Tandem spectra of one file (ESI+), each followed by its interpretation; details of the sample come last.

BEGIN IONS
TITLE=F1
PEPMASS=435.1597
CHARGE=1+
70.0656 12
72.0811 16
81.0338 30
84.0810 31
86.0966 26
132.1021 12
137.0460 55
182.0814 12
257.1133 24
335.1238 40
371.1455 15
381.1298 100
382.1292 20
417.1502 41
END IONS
Neutral losses: H2O to 417.1502, 3 H2O to 381.1298, CH2O2 + H2O to 371.1455. Fragments with one fitting formula: 86.0966 C5H12N+, 84.0810 C5H10N+, 72.0811 C4H10N+, 70.0656 C4H8N+. No confident formula. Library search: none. RT = 23 s

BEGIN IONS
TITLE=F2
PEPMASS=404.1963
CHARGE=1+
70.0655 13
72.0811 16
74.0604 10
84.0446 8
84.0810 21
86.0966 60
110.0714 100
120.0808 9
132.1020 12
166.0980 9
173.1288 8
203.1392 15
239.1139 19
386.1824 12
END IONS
Peaks explained: 110.0714 C5H8N3+, 86.0966 C5H12N+, 84.0810 C5H10N+. Tentatively CC(O)C(NC(=O)C(N)Cc1cnc[nH]1)C(=O)NC(Cc1ccccc1)C(=O)O or a related isomer (C19H25N5O5, [M+H]+). Class: Polypeptides. RT = 37 s.
Structure candidates for C19H25N5O5 [M+H]+, most likely first: CC(O)C(NC(=O)C(N)Cc1cnc[nH]1)C(=O)NC(Cc1ccccc1)C(=O)O: 0.62; none of these: 0.38

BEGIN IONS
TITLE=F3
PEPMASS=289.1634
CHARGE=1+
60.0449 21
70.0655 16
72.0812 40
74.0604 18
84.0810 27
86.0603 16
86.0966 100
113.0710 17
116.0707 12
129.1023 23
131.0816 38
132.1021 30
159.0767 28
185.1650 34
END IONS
Fragments with one fitting formula: 131.0816 C5H11N2O2+, 86.0966 C5H12N+, 84.0810 C5H10N+, 72.0812 C4H10N+, 60.0449 C2H6NO+. No confident formula. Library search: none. RT = 42 s

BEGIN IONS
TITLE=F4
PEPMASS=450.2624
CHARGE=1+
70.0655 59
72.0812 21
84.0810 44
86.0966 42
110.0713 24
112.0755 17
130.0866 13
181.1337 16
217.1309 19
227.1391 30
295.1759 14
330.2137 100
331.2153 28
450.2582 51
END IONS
Fragments with one fitting formula: 86.0966 C5H12N+, 84.0810 C5H10N+, 72.0812 C4H10N+, 70.0655 C4H8N+. No confident formula. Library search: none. RT = 55 s

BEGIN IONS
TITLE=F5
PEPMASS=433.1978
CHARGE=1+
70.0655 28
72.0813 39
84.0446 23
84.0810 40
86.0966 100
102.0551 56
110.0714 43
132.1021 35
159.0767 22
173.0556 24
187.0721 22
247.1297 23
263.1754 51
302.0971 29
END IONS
Fragments with one fitting formula: 102.0551 C4H8NO2+, 86.0966 C5H12N+, 84.0810 C5H10N+, 72.0813 C4H10N+, 70.0655 C4H8N+. No confident formula. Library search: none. RT = 70 s

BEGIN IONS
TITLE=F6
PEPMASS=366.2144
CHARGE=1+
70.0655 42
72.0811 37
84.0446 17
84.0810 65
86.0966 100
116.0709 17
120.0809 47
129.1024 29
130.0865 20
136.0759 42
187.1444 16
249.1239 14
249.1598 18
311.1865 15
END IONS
Fragments with one fitting formula: 116.0709 C5H10NO2+, 86.0966 C5H12N+, 84.0810 C5H10N+, 72.0811 C4H10N+, 70.0655 C4H8N+. No confident formula. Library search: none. RT = 91 s

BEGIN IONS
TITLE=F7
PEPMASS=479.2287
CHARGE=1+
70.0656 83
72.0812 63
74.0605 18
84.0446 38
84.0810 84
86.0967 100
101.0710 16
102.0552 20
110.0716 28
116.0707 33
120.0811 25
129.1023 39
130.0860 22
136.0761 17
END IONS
Fragments with one fitting formula: 86.0967 C5H12N+, 84.0810 C5H10N+, 84.0446 C4H6NO+, 72.0812 C4H10N+, 70.0656 C4H8N+. No confident formula. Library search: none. RT = 95 s

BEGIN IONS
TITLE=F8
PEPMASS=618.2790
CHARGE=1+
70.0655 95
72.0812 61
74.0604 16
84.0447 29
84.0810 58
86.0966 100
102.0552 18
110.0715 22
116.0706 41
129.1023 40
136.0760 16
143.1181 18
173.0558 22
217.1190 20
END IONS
Fragments with one fitting formula: 116.0706 C5H10NO2+, 86.0966 C5H12N+, 84.0810 C5H10N+, 72.0812 C4H10N+, 70.0655 C4H8N+. No confident formula. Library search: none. RT = 107 s

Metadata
Organism or sample type: Mus musculus
Acquired on: Q Exactive
Method: C18 UHPLC, Q Exactive, positive mode
Strain: C57BL/6N
Material: feces
Dataset: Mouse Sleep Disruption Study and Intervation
Keywords: Sleep Disruption
